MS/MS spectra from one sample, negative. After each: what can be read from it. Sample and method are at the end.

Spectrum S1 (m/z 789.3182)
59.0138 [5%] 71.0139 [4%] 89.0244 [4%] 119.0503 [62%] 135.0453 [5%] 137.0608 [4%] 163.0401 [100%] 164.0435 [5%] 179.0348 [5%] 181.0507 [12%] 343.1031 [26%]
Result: Tentative composition C36H53O19-. Energy setting: 27.5.
Fragment ions: 181.0507 = C9H9O4-; 179.0348 = C9H7O4-; 163.0401 = C9H7O3-; 137.0608 = C8H9O2-; 135.0453 = C8H7O2-; 119.0503 = C8H7O-; 59.0138 = C2H3O2-

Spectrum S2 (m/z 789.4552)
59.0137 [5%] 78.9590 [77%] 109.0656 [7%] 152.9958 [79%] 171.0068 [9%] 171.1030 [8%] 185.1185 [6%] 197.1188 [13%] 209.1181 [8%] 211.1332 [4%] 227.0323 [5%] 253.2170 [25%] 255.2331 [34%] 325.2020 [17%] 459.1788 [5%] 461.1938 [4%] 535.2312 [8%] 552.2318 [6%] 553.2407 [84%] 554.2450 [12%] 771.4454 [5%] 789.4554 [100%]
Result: Ion C40H70O13P-, likely [M-H]- of C40H71O13P; structure open. Likely class: Glycerophospholipids. Energy setting: 27.5.
Fragment ions: 789.4554 = C40H70O13P- (precursor); 771.4454 = C40H68O12P- loss of H2O; 255.2331 = C16H31O2-; 227.0323 = C6H12O7P-; 209.1181 = C12H17O3-; 197.1188 = C11H17O3-; 185.1185 = C10H17O3-; 171.1030 = C9H15O3-; 171.0068 = C3H8O6P-; 152.9958 = C3H6O5P-; 109.0656 = C7H9O-; 78.9590 = O3P-; 59.0137 = C2H3O2-

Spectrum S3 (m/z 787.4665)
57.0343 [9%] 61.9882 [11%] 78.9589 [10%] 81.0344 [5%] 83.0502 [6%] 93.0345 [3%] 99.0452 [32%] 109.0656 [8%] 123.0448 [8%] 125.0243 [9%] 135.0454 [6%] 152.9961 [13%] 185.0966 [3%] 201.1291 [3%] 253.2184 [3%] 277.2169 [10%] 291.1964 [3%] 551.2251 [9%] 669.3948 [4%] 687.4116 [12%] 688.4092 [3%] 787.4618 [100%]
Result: By mass alone: 125.0243 C6H5O3-, 99.0452 C5H7O2-, 93.0345 C6H5O-, 83.0502 C5H7O-, 81.0344 C5H5O-, 57.0343 C3H5O-. Energy setting: 27.5.

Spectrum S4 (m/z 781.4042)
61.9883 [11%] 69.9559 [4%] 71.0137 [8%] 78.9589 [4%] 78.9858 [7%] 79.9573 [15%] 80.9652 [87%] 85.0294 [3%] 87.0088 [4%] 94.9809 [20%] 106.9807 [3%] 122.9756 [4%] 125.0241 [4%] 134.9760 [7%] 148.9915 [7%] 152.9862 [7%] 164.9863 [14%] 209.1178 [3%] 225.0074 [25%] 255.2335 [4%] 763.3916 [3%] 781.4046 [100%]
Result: Tentative composition C37H65O15S-. Energy setting: 27.5.
Fragment ions: 781.4046 = C37H65O15S- (precursor); 255.2335 = C16H31O2-; 225.0074 = C6H9O7S-; 164.9863 = C4H5O5S-; 152.9862 = C3H5O5S-; 148.9915 = C4H5O4S-; 134.9760 = C3H3O4S-; 125.0241 = C6H5O3-; 122.9756 = C2H3O4S-; 94.9809 = CH3O3S-; 87.0088 = C3H3O3-; 80.9652 = HO3S-; 78.9858 = CH3O2S-; 71.0137 = C3H3O2-

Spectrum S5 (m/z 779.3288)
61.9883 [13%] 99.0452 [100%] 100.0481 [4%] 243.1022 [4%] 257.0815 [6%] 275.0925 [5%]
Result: Tentative composition C42H51O14-. Energy setting: 27.5.
Fragment ions: 275.0925 = C15H15O5-; 99.0452 = C5H7O2-

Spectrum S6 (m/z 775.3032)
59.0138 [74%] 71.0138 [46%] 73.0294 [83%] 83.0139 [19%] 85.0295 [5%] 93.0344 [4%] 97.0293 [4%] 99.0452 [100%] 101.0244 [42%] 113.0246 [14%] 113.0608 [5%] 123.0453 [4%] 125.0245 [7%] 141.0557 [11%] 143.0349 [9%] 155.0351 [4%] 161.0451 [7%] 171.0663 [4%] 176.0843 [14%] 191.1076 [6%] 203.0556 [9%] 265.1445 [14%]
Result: Tentative composition C35H51O19-. Energy setting: 27.5.
Fragment ions: 265.1445 = C15H21O4-; 191.1076 = C12H15O2-; 176.0843 = C11H12O2-•; 171.0663 = C8H11O4-; 161.0451 = C6H9O5-; 143.0349 = C6H7O4-; 141.0557 = C7H9O3-; 125.0245 = C6H5O3-; 113.0608 = C6H9O2-; 113.0246 = C5H5O3-; 101.0244 = C4H5O3-; 99.0452 = C5H7O2-; 93.0344 = C6H5O-; 85.0295 = C4H5O2-; 83.0139 = C4H3O2-; 73.0294 = C3H5O2-; 71.0138 = C3H3O2-; 59.0138 = C2H3O2-

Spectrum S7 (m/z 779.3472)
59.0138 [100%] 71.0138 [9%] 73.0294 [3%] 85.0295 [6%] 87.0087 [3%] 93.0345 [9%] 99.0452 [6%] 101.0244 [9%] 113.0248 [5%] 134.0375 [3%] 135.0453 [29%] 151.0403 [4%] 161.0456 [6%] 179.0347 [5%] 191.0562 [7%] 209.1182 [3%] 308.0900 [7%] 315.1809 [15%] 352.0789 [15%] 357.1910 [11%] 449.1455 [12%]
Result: By mass alone: 101.0244 C4H5O3-, 99.0452 C5H7O2-, 93.0345 C6H5O-, 85.0295 C4H5O2-, 71.0138 C3H3O2-, 59.0138 C2H3O2-. Energy setting: 27.5.

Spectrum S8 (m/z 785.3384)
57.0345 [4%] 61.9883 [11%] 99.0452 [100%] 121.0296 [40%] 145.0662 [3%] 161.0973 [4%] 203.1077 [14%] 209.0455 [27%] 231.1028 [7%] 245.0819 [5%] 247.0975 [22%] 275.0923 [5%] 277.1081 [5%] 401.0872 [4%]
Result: By mass alone: 121.0296 C7H5O2-, 99.0452 C5H7O2-. Energy setting: 27.5.

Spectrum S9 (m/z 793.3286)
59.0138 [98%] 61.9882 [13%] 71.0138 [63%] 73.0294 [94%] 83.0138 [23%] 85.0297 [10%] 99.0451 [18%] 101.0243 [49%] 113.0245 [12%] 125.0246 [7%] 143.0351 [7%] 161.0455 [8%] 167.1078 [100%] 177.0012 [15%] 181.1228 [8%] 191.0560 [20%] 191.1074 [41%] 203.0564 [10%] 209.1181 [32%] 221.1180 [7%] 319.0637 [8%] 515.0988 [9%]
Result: Tentative composition C39H53O17-. Energy setting: 27.5.
Fragment ions: 221.1180 = C13H17O3-; 209.1181 = C12H17O3-; 203.0564 = C8H11O6-; 191.1074 = C12H15O2-; 191.0560 = C7H11O6-; 167.1078 = C10H15O2-; 161.0455 = C6H9O5-; 143.0351 = C6H7O4-; 125.0246 = C6H5O3-; 113.0245 = C5H5O3-; 101.0243 = C4H5O3-; 99.0451 = C5H7O2-; 85.0297 = C4H5O2-; 83.0138 = C4H3O2-; 73.0294 = C3H5O2-; 71.0138 = C3H3O2-; 59.0138 = C2H3O2-

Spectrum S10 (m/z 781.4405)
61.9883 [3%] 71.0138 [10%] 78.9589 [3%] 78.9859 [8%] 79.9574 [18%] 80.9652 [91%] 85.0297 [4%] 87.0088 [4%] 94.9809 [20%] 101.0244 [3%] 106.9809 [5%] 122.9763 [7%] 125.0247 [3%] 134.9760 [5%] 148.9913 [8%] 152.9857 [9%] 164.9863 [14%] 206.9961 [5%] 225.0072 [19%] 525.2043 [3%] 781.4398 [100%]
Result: A weak lead: SQDG 29:1;O2, C38H70O14S, [M-H]-. Energy setting: 27.5.
Fragment ions: 781.4398 = C38H69O14S- (precursor); 225.0072 = C6H9O7S-; 164.9863 = C4H5O5S-; 148.9913 = C4H5O4S-; 134.9760 = C3H3O4S-; 122.9763 = C2H3O4S-; 106.9809 = C2H3O3S-; 94.9809 = CH3O3S-; 87.0088 = C3H3O3-; 85.0297 = C4H5O2-; 80.9652 = HO3S-; 78.9859 = CH3O2S-; 71.0138 = C3H3O2-

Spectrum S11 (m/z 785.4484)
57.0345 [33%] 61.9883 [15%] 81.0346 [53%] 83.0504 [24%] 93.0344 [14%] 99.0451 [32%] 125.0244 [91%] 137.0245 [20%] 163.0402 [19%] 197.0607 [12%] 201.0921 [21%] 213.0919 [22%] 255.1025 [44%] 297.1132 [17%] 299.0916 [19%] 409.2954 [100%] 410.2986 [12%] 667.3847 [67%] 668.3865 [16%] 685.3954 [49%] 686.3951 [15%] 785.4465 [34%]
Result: Tentative composition C44H65O12-. Energy setting: 27.5.
Fragment ions: 785.4465 = C44H65O12- (precursor); 297.1132 = C18H17O4-; 255.1025 = C16H15O3-; 213.0919 = C14H13O2-; 201.0921 = C13H13O2-; 197.0607 = C13H9O2-; 163.0402 = C9H7O3-; 137.0245 = C7H5O3-; 125.0244 = C6H5O3-; 99.0451 = C5H7O2-; 93.0344 = C6H5O-; 83.0504 = C5H7O-; 81.0346 = C5H5O-; 57.0345 = C3H5O-

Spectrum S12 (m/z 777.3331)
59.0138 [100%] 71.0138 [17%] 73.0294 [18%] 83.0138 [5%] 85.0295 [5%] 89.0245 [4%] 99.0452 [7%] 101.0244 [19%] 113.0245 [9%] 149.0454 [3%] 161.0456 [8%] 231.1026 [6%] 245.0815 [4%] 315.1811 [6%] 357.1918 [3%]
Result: By mass alone: 113.0245 C5H5O3-, 101.0244 C4H5O3-, 99.0452 C5H7O2-, 83.0138 C4H3O2-, 73.0294 C3H5O2-, 71.0138 C3H3O2-, 59.0138 C2H3O2-. Energy setting: 27.5.

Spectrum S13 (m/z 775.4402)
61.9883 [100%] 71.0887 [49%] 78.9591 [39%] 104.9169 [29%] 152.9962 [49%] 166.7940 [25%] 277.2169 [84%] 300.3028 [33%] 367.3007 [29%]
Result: Tentative composition C39H68O13P-. Energy setting: 27.5.

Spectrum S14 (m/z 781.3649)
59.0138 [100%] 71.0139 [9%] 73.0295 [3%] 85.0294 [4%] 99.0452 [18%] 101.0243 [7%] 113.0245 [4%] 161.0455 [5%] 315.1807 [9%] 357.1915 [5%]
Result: Tentative composition C39H57O16-. Energy setting: 27.5.
Fragment ions: 161.0455 = C6H9O5-; 113.0245 = C5H5O3-; 101.0243 = C4H5O3-; 99.0452 = C5H7O2-; 71.0139 = C3H3O2-; 59.0138 = C2H3O2-

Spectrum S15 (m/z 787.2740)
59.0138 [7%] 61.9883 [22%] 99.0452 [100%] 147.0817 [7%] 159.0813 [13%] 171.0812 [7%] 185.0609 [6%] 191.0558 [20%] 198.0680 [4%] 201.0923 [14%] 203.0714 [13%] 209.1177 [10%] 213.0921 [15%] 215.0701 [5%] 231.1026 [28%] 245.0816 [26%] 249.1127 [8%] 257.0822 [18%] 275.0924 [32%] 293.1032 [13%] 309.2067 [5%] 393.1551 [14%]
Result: By mass alone: 99.0452 C5H7O2-, 59.0138 C2H3O2-. Energy setting: 27.5.

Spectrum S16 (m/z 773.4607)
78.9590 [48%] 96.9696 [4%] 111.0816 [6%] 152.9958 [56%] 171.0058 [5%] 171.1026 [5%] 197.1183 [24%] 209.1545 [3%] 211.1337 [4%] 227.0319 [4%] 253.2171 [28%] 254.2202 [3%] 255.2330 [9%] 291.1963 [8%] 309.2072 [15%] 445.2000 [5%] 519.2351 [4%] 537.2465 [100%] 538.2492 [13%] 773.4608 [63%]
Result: Composition C40H70O12P-; not identified further. Likely class: Glycerophospholipids. Energy setting: 27.5.
Fragment ions: 773.4608 = C40H70O12P- (precursor); 445.2000 = C21H34O8P-; 309.2072 = C18H29O4-; 255.2330 = C16H31O2-; 253.2171 = C16H29O2-; 197.1183 = C11H17O3-; 171.1026 = C9H15O3-; 152.9958 = C3H6O5P-; 111.0816 = C7H11O-; 78.9590 = O3P-

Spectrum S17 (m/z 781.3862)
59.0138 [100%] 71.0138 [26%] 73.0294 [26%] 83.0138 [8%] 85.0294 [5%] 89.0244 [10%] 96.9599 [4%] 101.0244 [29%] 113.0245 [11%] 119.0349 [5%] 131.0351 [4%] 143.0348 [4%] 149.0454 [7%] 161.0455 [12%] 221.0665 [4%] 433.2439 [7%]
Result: Tentative composition C36H61O18-. Energy setting: 27.5.
Fragment ions: 221.0665 = C8H13O7-; 161.0455 = C6H9O5-; 149.0454 = C5H9O5-; 119.0349 = C4H7O4-; 113.0245 = C5H5O3-; 101.0244 = C4H5O3-; 89.0244 = C3H5O3-; 85.0294 = C4H5O2-; 83.0138 = C4H3O2-; 73.0294 = C3H5O2-; 71.0138 = C3H3O2-; 59.0138 = C2H3O2-

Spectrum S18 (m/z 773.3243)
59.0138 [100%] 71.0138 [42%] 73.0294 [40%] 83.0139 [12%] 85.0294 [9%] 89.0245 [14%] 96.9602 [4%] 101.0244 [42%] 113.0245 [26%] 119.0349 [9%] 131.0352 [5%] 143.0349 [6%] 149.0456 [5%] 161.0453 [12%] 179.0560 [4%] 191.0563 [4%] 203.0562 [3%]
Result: Ion C36H53O18-, likely [M+HCOO]- of C35H52O16; structure open. Likely class: Steroids and steroid derivatives. Energy setting: 27.5.
Fragment ions: 191.0563 = C7H11O6-; 161.0453 = C6H9O5-; 149.0456 = C5H9O5-; 143.0349 = C6H7O4-; 131.0352 = C5H7O4-; 119.0349 = C4H7O4-; 113.0245 = C5H5O3-; 101.0244 = C4H5O3-; 89.0245 = C3H5O3-; 85.0294 = C4H5O2-; 83.0139 = C4H3O2-; 73.0294 = C3H5O2-; 71.0138 = C3H3O2-; 59.0138 = C2H3O2-

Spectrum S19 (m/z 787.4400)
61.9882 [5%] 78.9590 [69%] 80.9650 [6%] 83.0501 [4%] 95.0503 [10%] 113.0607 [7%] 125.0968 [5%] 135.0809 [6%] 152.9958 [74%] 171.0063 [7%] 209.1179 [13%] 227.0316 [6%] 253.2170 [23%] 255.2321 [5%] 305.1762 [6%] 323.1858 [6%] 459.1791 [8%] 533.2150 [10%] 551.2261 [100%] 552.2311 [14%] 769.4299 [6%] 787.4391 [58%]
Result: Tentative composition C40H68O13P-. Energy setting: 27.5.

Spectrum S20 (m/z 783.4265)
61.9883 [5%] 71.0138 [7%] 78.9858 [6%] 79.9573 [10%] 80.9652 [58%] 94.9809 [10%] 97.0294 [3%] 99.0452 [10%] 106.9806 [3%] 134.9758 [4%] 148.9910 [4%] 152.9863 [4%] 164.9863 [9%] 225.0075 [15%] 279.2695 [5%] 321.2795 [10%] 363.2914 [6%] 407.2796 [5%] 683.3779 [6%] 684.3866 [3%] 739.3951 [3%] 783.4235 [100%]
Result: By mass alone: 99.0452 C5H7O2-, 71.0138 C3H3O2-. Energy setting: 27.5.

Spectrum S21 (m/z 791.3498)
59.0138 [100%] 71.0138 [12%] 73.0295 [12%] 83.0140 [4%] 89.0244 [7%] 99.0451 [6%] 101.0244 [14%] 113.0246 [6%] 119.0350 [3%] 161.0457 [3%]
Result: Tentative composition C40H55O16-. Energy setting: 27.5.
Fragment ions: 113.0246 = C5H5O3-; 101.0244 = C4H5O3-; 99.0451 = C5H7O2-; 89.0244 = C3H5O3-; 73.0295 = C3H5O2-; 71.0138 = C3H3O2-; 59.0138 = C2H3O2-

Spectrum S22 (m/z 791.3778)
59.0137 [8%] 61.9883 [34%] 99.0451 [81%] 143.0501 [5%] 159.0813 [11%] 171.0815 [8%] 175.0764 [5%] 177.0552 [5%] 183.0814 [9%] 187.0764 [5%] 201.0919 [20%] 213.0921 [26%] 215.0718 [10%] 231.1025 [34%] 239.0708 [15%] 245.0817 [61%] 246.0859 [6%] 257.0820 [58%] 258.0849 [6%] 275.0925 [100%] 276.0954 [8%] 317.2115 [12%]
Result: By mass alone: 99.0451 C5H7O2-, 59.0137 C2H3O2-. Energy setting: 27.5.

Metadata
Organism listed for the study: Helianthus annuus
Acquired on: Q Exactive
Project: Reference metabolome of Helianthus annuus, several tissues, redundant spectra removed
